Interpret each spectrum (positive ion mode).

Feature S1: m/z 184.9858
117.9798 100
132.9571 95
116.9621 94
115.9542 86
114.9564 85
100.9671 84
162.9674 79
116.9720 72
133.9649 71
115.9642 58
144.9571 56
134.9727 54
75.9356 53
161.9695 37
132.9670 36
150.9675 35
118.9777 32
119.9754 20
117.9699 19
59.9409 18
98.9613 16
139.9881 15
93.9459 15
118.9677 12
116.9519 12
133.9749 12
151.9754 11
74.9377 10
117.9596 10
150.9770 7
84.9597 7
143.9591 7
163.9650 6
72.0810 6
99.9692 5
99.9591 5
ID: Reads as inorganic or metal-containing ion. Estimated probability 0.65. Retention 0.2 min.

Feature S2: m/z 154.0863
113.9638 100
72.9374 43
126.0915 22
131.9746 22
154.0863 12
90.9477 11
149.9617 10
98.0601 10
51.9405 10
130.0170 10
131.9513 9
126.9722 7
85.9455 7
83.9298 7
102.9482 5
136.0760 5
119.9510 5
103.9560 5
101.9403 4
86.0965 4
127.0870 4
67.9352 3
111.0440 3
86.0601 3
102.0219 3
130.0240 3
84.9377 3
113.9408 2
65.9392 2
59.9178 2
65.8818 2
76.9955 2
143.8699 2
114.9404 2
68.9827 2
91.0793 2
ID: Tentative composition C8H12NO2+. This ion alone may not settle the call. Much of the strong signal is not assigned to this ion. Retention 0.6 min.

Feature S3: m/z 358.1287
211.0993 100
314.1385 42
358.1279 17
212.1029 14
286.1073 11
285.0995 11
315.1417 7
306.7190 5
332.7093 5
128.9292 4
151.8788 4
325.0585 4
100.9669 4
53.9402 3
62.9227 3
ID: Precursor loses CO2 to 314.1385. Ranked ion formulas (unconfirmed): C19H20NO6+ (51% of fragment height). The first would be C19H19NO6 as [M+H]+. Under C19H20NO6+: main product ions: 314.1385 C18H20NO4+, 286.1073 C16H16NO4+. Retention 2.2 min.

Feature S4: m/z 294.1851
276.1747 100 C20H22N+ loss of H2O
90.9767 81
58.0656 42 C3H8N+
231.1170 37 C18H15+ loss of C2H9NO
294.1853 30 C20H24NO+ (precursor)
158.9640 29
277.1789 24
216.0934 16 C17H12+•
80.9480 15
84.0809 13 C5H10N+
191.0859 11 C15H11+
205.1014 9 C16H13+ loss of C4H11NO
96.9217 7
232.1203 7
253.8382 5
226.9511 5
217.0966 5
264.7218 4
145.0590 4
59.0047 4
98.1095 4
213.2371 4
65.9854 3
ID: Ion C20H24NO+, likely [M+H]+ of C20H23NO; structure open. A better scan would help confirm this. Estimated probability 0.92. Retention 3.0 min.
Structure candidates for C20H23NO [M+H]+, most likely first: E-10-Hydroxyamitriptyline, CN(C)CCC=C1c2ccccc2CC(O)c2ccccc21: 0.30; CN(C)CCCC1(O)c2ccccc2C=Cc2ccccc21: 0.12; CN(C)CCCC1(O)C=c2ccccc2=Cc2ccccc21: 0.05; something else: 0.53

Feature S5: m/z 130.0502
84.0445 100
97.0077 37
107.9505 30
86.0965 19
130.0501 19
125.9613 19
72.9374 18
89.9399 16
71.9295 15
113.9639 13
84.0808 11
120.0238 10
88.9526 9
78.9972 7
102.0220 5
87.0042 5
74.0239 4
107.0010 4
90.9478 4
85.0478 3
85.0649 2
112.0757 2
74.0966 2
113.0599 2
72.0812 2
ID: Ion C5H8NO3+, likely [M+H]+ of C5H7NO3; structure open. Much of the strong signal is not assigned to this ion. Retention 9.8 min.

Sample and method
Instrument: Q Exactive
Study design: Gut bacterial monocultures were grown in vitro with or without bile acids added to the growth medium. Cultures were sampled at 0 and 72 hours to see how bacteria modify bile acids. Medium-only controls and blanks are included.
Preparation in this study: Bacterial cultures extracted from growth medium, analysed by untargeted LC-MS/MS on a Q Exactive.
Run details: run type: pooled QC
Dataset: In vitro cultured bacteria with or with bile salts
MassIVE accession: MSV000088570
